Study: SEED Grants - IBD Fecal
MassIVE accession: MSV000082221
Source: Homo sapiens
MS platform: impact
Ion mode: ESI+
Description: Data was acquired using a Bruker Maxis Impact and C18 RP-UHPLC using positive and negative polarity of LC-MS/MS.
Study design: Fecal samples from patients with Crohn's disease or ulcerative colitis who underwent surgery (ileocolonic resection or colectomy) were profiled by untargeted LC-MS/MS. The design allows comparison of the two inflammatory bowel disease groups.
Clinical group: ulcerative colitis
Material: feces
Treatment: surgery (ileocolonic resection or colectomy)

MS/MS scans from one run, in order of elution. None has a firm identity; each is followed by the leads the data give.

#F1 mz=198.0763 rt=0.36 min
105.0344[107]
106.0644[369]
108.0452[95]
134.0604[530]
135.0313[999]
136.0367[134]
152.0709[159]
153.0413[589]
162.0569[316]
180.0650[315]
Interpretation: [M+H]+ of C9H11NO4; best candidate, uncertain: 2-hydroxy-5-(2-hydroxyethylamino)benzoic acid, O=C(O)c1cc(NCCO)ccc1O. Class: Benzene and substituted derivatives.
Peak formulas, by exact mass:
- 105.0344: C7H5O+ (loss of C2H7NO3)
- 106.0644: C7H8N+ (loss of C2H4O4)
- 108.0452: C6H6NO+ (loss of C3H6O3)
- 134.0604: C8H8NO+ (loss of CH2O2 + H2O)
- 152.0709: C8H10NO2+ (loss of CH2O2)
- 180.0650: C9H10NO3+ (loss of H2O)
Structure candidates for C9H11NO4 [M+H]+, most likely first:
- 2-hydroxy-5-(2-hydroxyethylamino)benzoic acid, O=C(O)c1cc(NCCO)ccc1O: 0.67
- not listed: 0.33

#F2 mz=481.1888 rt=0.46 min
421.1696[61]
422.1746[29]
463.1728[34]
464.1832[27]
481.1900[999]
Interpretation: Ion C18H34NaO13+, likely [M+Na]+ of C18H34O13; structure open. A better scan would help confirm this.

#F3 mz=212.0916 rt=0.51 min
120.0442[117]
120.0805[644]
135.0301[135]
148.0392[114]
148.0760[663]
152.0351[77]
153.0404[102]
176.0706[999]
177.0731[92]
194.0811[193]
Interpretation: Tentatively CC(O)CNc1c(O)cccc1C(=O)O or a related isomer (C10H13NO4, [M+H]+). Class: Benzene and substituted derivatives.
Peak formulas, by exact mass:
- 120.0442: C7H6NO+ (loss of C3H8O3)
- 120.0805: C8H10N+ (loss of C2H4O4)
- 148.0392: C8H6NO2+ (loss of C2H8O2)
- 148.0760: C9H10NO+ (loss of CH2O2 + H2O)
- 152.0351: C7H6NO3+ (loss of C3H8O)
- 176.0706: C10H10NO2+ (loss of 2 H2O)
- 194.0811: C10H12NO3+ (loss of H2O)
Structure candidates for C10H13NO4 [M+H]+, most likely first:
- CC(O)CNc1cc(C(=O)O)ccc1O: 0.17
- CC(O)CNc1c(O)cccc1C(=O)O: 0.10
- CC(O)CNc1ccc(O)c(C(=O)O)c1 (in silico): 0.07
- not listed: 0.66

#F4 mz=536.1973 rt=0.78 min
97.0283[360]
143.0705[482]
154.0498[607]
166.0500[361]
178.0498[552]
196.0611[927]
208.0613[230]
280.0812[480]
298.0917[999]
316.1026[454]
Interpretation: Ion C22H34NO14+, likely [M+H]+ of C22H33NO14; structure open.
Peak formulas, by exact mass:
- 97.0283: C5H5O2+
- 143.0705: C7H11O3+
- 154.0498: C7H8NO3+
- 166.0500: C8H8NO3+
- 178.0498: C9H8NO3+
- 196.0611: C9H10NO4+
- 208.0613: C10H10NO4+
- 280.0812: C13H14NO6+
- 298.0917: C13H16NO7+
- 316.1026: C13H18NO8+

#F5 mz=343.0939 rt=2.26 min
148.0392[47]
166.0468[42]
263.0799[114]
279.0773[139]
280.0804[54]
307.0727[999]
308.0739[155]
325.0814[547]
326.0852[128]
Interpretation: Ion C17H15N2O6+, likely [M+H]+ of C17H14N2O6; structure open.
Peak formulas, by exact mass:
- 148.0392: C8H6NO2+
- 263.0799: C16H11N2O2+ (loss of CH4O4)
- 279.0773: C16H11N2O3+ (loss of CH2O2 + H2O)
- 307.0727: C17H11N2O4+ (loss of 2 H2O)
- 325.0814: C17H13N2O5+ (loss of H2O)

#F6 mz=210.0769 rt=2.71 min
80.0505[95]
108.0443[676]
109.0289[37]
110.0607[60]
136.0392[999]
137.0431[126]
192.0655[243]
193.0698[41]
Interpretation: Likely 2-hydroxy-5-(propanoylamino)benzoic acid, CCC(=O)Nc1ccc(O)c(C(=O)O)c1 (C10H11NO4, [M+H]+). Class: Benzene and substituted derivatives.
Peak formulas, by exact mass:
- 80.0505: C5H6N+
- 108.0443: C6H6NO+
- 110.0607: C6H8NO+
- 136.0392: C7H6NO2+ (loss of C3H6O2)
- 192.0655: C10H10NO3+ (loss of H2O)
Structure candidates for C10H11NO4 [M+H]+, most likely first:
- 2-hydroxy-5-(propanoylamino)benzoic acid, CCC(=O)Nc1ccc(O)c(C(=O)O)c1: 0.79
- not listed: 0.21

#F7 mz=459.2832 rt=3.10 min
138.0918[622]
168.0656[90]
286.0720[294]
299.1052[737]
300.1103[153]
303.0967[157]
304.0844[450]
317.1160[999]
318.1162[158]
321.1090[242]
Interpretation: Composition C20H43O11+; not identified further. A better scan would help confirm this. Some main peaks are unassigned, so the spectrum may be mixed.

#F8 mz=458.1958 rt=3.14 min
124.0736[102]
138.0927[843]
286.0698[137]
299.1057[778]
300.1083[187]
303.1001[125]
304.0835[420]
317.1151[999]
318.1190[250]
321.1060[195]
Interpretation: Ion formula probably C23H28N3O7+.
Peak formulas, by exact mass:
- 286.0698: C15H12NO5+
- 299.1057: C21H15O2+
- 303.1001: C20H15O3+
- 304.0835: C15H14NO6+
- 321.1060: C15H17N2O6+

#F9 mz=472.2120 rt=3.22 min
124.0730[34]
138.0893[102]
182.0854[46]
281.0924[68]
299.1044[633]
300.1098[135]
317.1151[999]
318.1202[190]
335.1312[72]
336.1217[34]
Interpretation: Ion formula probably C24H30N3O7+.
Peak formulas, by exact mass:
- 281.0924: C16H13N2O3+

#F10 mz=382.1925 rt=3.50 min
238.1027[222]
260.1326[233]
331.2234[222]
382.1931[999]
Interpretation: Ion formula probably C22H25FN3O2+.
Peak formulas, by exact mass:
- 238.1027: C16H13FN+
- 382.1931: C22H25FN3O2+ (precursor)

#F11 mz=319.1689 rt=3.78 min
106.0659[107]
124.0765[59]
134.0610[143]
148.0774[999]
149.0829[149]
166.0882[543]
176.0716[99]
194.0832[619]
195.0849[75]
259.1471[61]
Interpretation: Candidate ion formulas, none certain: C14H27N2O4S+, score 0.56. If right, neutral C14H26N2O4S, [M+H]+. Assuming C14H27N2O4S+: main product ions: 259.1471 C12H23N2O2S+, 194.0832 C7H16NO3S+, 166.0882 C6H16NO2S+, 148.0774 C6H14NOS+, 134.0610 C8H8NO+, 124.0765 C7H10NO+, 106.0659 C7H8N+. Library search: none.

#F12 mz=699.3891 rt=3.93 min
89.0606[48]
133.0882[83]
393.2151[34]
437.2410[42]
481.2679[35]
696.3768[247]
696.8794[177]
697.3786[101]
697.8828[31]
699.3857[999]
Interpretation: Low-mass fragments fit 89.0606 C4H9O2+. No formula scored well. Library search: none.

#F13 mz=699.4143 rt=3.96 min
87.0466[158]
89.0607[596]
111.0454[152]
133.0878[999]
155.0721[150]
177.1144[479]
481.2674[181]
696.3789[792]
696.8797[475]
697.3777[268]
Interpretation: Ion formula probably C40H59O10+. This spectrum alone may not be enough to confirm it.

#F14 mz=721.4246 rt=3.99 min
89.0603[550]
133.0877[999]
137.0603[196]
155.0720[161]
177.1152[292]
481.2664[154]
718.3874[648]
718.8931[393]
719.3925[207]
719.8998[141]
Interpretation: Low-mass fragments fit 89.0603 C4H9O2+. No formula scored well. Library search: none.

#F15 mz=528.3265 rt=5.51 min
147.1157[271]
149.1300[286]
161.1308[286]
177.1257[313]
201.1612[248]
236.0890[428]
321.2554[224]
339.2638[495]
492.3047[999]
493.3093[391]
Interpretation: Precursor loses 2 H2O to 492.3047. No formula scored well. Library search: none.

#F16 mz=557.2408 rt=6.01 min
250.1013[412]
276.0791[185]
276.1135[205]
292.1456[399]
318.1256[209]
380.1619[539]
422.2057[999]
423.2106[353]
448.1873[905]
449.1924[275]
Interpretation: Ion C33H34FN2O5+, likely [M+H]+ of C33H33FN2O5; structure open. Class: Pyrroles.
Peak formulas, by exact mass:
- 250.1013: C17H13FN+
Structure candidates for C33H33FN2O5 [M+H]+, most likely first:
- P-Hydroxyatorvastatin lactone, CC(C)c1c(C(=O)Nc2ccc(O)cc2)c(-c2ccccc2)c(-c2ccc(F)cc2)n1CCC1CC(O)CC(=O)O1: 0.14
- O-Hydroxyatorvastatin lactone, CC(C)c1c(C(=O)Nc2ccccc2O)c(-c2ccccc2)c(-c2ccc(F)cc2)n1CCC1CC(O)CC(=O)O1: 0.09
- CC(C)c1c(C(=O)Nc2ccc(O)cc2)c(-c2ccccc2)c(-c2ccc(F)cc2)n1CCC(O)CC=CC(=O)O (in silico): 0.06
- not listed: 0.71

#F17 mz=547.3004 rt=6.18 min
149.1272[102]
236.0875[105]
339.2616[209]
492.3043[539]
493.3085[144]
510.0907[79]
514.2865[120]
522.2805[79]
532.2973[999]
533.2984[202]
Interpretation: Low-mass fragments fit 149.1272 C6H17N2O2+. No formula scored well. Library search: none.

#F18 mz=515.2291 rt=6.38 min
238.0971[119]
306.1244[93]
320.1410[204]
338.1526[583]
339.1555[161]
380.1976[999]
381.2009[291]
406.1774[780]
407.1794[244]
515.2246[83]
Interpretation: Ion formula probably C31H32FN2O4+.

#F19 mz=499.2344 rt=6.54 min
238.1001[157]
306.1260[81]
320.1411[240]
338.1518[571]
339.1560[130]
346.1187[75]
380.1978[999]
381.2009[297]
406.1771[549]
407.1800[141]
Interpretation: Likely CC(C)c1c(C(=O)Nc2ccccc2)c(-c2ccccc2)c(-c2ccc(F)cc2)n1CCCCC(=O)O (C31H31FN2O3, [M+H]+). Class: Pyrroles.
Structure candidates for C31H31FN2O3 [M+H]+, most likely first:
- CC(C)c1c(C(=O)Nc2ccccc2)c(-c2ccccc2)c(-c2ccc(F)cc2)n1CCCCC(=O)O: 0.74
- not listed: 0.26

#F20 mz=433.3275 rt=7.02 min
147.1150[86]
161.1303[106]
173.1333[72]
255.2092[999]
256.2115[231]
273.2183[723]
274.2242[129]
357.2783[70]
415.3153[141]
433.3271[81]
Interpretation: Precursor loses H2O to 415.3153. Candidate ion formulas, none certain: C22H45N2O6+, score 0.69; C25H46NaO4+, score 0.11. If right, neutral C22H44N2O6, [M+H]+. Assuming C22H45N2O6+: fragment formulas: 415.3153 C22H43N2O5+, 273.2183 C14H29N2O3+, 255.2092 C19H27+, 173.1333 C13H17+. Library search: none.

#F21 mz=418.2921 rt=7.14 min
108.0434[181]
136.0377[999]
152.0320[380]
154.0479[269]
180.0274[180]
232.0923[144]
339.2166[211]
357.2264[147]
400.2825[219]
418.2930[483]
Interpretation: A weak lead: FA 18:1 amide of 5-aminosalicylic acid, C25H39NO4, [M+H]+.
Peak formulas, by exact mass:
- 108.0434: C6H6NO+
- 136.0377: C7H6NO2+
- 180.0274: C8H6NO4+
- 400.2825: C25H38NO3+ (loss of H2O)
- 418.2930: C25H40NO4+ (precursor)

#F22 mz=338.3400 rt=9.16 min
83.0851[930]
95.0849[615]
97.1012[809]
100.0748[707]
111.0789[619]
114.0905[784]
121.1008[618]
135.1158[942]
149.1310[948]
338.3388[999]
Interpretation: Ion C22H44NO+, likely [M+H]+ of C22H43NO; structure open.
Peak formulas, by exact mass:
- 83.0851: C6H11+
- 95.0849: C7H11+
- 97.1012: C7H13+
- 100.0748: C5H10NO+
- 111.0789: C7H11O+
- 114.0905: C6H12NO+
- 121.1008: C9H13+
- 135.1158: C10H15+
- 149.1310: C11H17+
- 338.3388: C22H44NO+ (precursor)

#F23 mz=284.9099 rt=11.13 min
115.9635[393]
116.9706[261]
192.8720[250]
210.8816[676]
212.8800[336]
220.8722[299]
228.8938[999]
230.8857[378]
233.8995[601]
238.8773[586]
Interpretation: Likely inorganic or metal-containing ion.

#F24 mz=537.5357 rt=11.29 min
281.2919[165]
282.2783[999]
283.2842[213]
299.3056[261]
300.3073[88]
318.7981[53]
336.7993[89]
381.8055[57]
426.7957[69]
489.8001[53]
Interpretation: Tentatively N-[2-(hexadecanoylamino)ethyl]hexadecanamide, CCCCCCCCCCCCCCCC(=O)NCCNC(=O)CCCCCCCCCCCCCCC or a related isomer (C34H68N2O2, [M+H]+). Class: Fatty Acyls. A better scan would help confirm this.
Peak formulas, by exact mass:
- 282.2783: C18H36NO+
- 299.3056: C18H39N2O+
Structure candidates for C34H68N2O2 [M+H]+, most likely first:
- N-[2-(hexadecanoylamino)ethyl]hexadecanamide, CCCCCCCCCCCCCCCC(=O)NCCNC(=O)CCCCCCCCCCCCCCC: 0.60
- not listed: 0.40

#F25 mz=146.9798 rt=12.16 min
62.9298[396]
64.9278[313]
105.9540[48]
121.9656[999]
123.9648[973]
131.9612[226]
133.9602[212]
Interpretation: Likely inorganic or metal-containing ion.

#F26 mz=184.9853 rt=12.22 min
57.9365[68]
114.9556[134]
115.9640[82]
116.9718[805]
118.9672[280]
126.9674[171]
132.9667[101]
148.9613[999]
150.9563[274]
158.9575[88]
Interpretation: Likely inorganic or metal-containing ion.

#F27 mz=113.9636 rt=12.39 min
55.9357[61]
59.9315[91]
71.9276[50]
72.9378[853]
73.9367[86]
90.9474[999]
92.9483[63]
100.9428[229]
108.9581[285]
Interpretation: Likely inorganic or metal-containing ion.

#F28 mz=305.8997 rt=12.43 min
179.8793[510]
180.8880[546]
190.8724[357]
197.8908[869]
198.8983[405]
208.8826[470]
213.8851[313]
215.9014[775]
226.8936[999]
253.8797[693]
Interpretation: Likely inorganic or metal-containing ion.

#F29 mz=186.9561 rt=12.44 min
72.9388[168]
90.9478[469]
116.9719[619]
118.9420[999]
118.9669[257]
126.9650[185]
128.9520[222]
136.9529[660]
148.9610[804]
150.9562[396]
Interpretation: Likely inorganic or metal-containing ion.

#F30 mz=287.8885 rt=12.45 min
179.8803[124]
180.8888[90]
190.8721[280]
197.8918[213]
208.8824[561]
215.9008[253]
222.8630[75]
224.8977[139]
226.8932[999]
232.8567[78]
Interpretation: Likely inorganic or metal-containing ion.

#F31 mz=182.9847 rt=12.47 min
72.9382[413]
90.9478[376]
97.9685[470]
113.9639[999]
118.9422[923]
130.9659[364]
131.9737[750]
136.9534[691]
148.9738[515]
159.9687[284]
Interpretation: Likely inorganic or metal-containing ion.
